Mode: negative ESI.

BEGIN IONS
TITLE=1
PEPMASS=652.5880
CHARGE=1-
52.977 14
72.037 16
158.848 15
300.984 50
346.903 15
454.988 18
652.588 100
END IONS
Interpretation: Reads as inorganic or metal-containing ion. Observed at 555 s. Collision energy 40.

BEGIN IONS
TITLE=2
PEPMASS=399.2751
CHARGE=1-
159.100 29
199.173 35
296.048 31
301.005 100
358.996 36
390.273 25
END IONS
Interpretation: Best ion formula, uncertain: C22H39O6-. Some main peaks are unassigned, so the spectrum may be mixed. Observed at 560 s. Collision energy 40.

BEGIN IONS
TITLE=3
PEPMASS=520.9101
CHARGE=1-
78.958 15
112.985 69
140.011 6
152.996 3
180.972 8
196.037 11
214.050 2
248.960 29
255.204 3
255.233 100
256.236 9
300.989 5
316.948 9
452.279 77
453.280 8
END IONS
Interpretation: Reads as inorganic or metal-containing ion. This scan alone may not settle the call. The spectrum may be mixed. Observed at 560 s. Collision energy 40.

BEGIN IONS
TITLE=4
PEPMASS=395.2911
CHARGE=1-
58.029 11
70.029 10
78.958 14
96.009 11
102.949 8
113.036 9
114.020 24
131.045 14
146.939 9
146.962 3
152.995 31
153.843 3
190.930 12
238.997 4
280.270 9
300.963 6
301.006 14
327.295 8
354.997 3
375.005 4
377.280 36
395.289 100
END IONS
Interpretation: Best ion formula, uncertain: C22H39N2O4-. Observed at 557 s. Collision energy 40.

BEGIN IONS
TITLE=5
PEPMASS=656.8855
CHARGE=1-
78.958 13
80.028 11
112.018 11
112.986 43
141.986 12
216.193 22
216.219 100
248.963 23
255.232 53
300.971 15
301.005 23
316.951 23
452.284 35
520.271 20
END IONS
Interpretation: Reads as inorganic or metal-containing ion. This scan alone may not settle the call. Observed at 559 s. Collision energy 40.

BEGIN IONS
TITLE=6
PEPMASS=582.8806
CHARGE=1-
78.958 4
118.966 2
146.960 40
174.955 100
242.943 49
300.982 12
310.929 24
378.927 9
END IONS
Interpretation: Reads as inorganic or metal-containing ion. Observed at 560 s. Collision energy 40.

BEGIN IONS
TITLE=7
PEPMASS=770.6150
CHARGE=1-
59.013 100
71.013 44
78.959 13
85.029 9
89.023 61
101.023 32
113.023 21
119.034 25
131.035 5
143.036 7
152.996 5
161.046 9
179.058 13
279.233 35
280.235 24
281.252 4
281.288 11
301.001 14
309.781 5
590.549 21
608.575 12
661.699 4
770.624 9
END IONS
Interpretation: Probably HexCer 38:1;O3, C44H85NO9, as [M-H]-. Observed at 556 s. Collision energy 40.
Peak formulas, by exact mass: m/z 608.575 C42H74NO- loss of C2H10O8 | m/z 590.549 C38H72NO3- loss of C6H12O6 | m/z 179.058 C9H9NO3-• | m/z 119.034 C4H7O4- | m/z 113.023 C5H5O3- | m/z 101.023 C4H5O3- | m/z 89.023 C3H5O3- | m/z 85.029 C4H5O2- | m/z 71.013 C3H3O2- | m/z 59.013 C2H3O2-

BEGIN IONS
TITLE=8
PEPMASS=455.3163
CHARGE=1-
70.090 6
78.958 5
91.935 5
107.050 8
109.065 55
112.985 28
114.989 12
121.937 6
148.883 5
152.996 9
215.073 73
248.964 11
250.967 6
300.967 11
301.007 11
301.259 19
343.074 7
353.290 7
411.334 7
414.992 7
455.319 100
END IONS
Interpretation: Unknown. Observed at 556 s. Collision energy 40.

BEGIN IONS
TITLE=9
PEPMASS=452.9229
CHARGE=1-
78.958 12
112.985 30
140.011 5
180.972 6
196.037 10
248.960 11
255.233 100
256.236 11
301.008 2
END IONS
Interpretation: Reads as inorganic or metal-containing ion. This scan alone may not settle the call. The spectrum may be mixed. Observed at 558 s. Collision energy 40.

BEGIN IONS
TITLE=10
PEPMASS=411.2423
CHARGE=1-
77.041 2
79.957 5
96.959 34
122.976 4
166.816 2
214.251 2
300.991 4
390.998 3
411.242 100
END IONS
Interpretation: Best ion formula, uncertain: C19H38O7P-. The selected precursor is its M+2 isotope peak. Observed at 560 s. Collision energy 40.

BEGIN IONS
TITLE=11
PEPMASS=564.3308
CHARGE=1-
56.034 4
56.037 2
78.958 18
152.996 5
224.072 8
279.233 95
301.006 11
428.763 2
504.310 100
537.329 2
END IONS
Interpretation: Best ion formula, uncertain: C27H51NO9P-. This ion alone may not settle the call. Observed at 559 s. Collision energy 40.

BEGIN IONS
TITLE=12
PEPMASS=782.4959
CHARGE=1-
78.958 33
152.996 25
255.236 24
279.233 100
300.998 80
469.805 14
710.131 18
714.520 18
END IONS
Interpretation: Best ion formula, uncertain: C42H73NO10P-. Observed at 555 s. Collision energy 40.

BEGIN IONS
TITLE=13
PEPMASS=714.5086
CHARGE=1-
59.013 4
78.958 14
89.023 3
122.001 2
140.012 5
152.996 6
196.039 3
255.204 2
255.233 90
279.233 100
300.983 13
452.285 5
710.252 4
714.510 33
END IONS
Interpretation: Ion formula C39H73NO8P-; adduct and structure open. This scan alone may not settle the call. Observed at 560 s. Collision energy 40.

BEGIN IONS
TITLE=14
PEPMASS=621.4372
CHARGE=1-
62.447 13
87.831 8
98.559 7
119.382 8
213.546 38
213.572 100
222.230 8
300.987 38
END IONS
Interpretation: Best ion formula, uncertain: C36H61O8-. This scan alone may not settle the call. Some main peaks are unassigned, so the spectrum may be mixed. Observed at 554 s. Collision energy 40.

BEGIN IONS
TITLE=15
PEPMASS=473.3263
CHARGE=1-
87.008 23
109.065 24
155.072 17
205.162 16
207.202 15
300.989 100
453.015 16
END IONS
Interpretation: Unknown. Observed at 557 s. Collision energy 40.

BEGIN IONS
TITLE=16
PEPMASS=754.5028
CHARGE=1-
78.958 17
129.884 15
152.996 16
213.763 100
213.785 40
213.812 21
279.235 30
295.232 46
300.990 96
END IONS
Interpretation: Best ion formula, uncertain: C41H73NO9P-. Observed at 555 s. Collision energy 40.

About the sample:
Species: Triticum aestivum
Acquired on: Thermo Q Exactive HF-X Orbitrap
Method: negative polarity, C18
Extract: 80% methanol
Material: grain
Strain: Zhengmai 7698
Run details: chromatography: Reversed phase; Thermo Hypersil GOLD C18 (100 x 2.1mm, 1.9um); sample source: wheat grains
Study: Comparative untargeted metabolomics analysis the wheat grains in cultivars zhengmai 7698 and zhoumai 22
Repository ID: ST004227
